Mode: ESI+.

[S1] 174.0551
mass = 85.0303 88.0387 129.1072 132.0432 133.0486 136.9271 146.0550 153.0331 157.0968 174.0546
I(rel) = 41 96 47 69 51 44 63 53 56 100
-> C10H8NO2+; most likely C10H7NO2 as [M+H]+. No structure assigned. RT = 52 s

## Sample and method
Species: Homo sapiens
Acquired on: maXis impact HD
Sample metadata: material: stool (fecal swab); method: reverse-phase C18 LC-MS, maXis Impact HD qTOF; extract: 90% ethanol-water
Study: American Gut Phase 1 - Metabolomics
Accession: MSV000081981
